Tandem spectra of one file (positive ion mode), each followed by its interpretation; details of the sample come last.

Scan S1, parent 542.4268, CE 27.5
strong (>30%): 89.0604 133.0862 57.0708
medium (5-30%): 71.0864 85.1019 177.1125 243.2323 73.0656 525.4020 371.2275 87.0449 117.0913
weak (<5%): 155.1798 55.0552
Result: Tentatively CCCCCCCCCCCOCCOCCOCCOCCOCCOCCOCCOCCO or a related isomer (C27H56O9, [M+NH4]+). Class: Organooxygen compounds.
Chance of each structure for C27H56O9 [M+NH4]+: CCCCCCCCCCCOCCOCCOCCOCCOCCOCCOCCOCCO: 0.60; not listed: 0.40
Assigned peaks: 525.4020: C27H57O9+; 371.2275: C16H35O9+; 243.2323: C15H31O2+; 177.1125: C8H17O4+; 155.1798: C11H23+; 133.0862: C6H13O3+; 117.0913: C6H13O2+; 89.0604: C4H9O2+; 87.0449: C4H7O2+; 85.1019: C6H13+; 73.0656: C4H9O+; 71.0864: C5H11+; 57.0708: C4H9+; 55.0552: C4H7+

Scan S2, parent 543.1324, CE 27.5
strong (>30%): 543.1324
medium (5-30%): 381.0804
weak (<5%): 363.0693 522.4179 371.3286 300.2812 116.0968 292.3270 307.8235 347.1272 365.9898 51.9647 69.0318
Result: Ion formula probably C21H28NaO15+.
Assigned peaks: 543.1324: C21H28NaO15+ precursor; 381.0804: C15H18NaO10+; 363.0693: C15H16NaO9+; 69.0318: C2H6NaO+

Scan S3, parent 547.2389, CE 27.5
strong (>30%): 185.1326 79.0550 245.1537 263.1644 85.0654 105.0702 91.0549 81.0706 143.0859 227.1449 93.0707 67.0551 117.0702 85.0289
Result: Ion formula probably C25H39O13+.
Assigned peaks: 263.1644: C16H23O3+; 245.1537: C16H21O2+; 185.1326: C14H17+; 143.0859: C11H11+; 117.0702: C9H9+; 105.0702: C8H9+; 93.0707: C7H9+; 91.0549: C7H7+; 85.0654: C5H9O+; 85.0289: C4H5O2+; 81.0706: C6H9+; 79.0550: C6H7+; 67.0551: C5H7+

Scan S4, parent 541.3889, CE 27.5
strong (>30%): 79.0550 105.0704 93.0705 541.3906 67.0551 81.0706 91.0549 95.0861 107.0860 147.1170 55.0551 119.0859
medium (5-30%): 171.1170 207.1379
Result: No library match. No confident formula. By mass alone: 171.1170 C13H15+, 147.1170 C11H15+, 119.0859 C9H11+, 107.0860 C8H11+, 105.0704 C8H9+, 95.0861 C7H11+, 93.0705 C7H9+, 91.0549 C7H7+. Commonly read as 91.0549 (benzyl or tropylium), though other structures fit.

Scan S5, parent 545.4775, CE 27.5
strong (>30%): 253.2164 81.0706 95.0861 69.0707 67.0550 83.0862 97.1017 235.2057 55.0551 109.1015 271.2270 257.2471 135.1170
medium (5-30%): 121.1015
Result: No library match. Ranked ion formulas (unconfirmed): C32H65O6+ 0.81. If right, neutral C32H64O6, [M+H]+. Assuming C32H65O6+: assigned ions: 271.2270 C16H31O3+, 253.2164 C16H29O2+, 235.2057 C16H27O+, 135.1170 C10H15+, 121.1015 C9H13+, 109.1015 C8H13+, 97.1017 C7H13+, 95.0861 C7H11+, 83.0862 C6H11+, 81.0706 C6H9+, 69.0707 C5H9+, 67.0550 C5H7+, 55.0551 C4H7+.

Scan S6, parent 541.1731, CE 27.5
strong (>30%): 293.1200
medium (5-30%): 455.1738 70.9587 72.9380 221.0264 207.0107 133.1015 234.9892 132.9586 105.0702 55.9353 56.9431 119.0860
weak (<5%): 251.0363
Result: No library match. No confident formula. Losses from the precursor: C3H2O3 to 455.1738. By mass alone: 133.1015 C10H13+, 119.0860 C9H11+, 105.0702 C8H9+.

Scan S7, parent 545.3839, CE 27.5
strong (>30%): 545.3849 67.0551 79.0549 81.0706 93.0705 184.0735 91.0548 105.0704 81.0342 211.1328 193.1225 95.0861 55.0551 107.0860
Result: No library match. No confident formula. By mass alone: 107.0860 C8H11+, 105.0704 C8H9+, 95.0861 C7H11+, 93.0705 C7H9+, 91.0548 C7H7+, 81.0706 C6H9+. Commonly read as 91.0548 (benzyl or tropylium), though other structures fit.

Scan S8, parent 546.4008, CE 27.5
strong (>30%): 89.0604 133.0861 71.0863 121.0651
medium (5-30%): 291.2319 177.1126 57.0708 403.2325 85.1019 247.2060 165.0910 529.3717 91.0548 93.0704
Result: Tentatively CCCCCCCCCc1ccc(OCCOCCOCCOCCOCCOCCOCCO)cc1 or a related isomer (C29H52O8, [M+NH4]+). Class: Benzene and substituted derivatives.
Chance of each structure for C29H52O8 [M+NH4]+: CCCCCCCCCc1ccc(OCCOCCOCCOCCOCCOCCOCCO)cc1: 0.21; CCCCCCC(C)(C)c1ccc(OCCOCCOCCOCCOCCOCCOCCO)cc1: 0.18; not listed: 0.61
Assigned peaks: 403.2325: C20H35O8+; 291.2319: C19H31O2+; 247.2060: C17H27O+; 165.0910: C10H13O2+; 121.0651: C8H9O+; 93.0704: C7H9+; 91.0548: C7H7+; 85.1019: C6H13+; 71.0863: C5H11+; 57.0708: C4H9+

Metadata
Species named by the depositors: Adiantum capillus-veneris
Mass spectrometer: Q Exactive
Dataset: Reference metabolome of Adiantum capillus-veneris, several tissues, redundant spectra removed
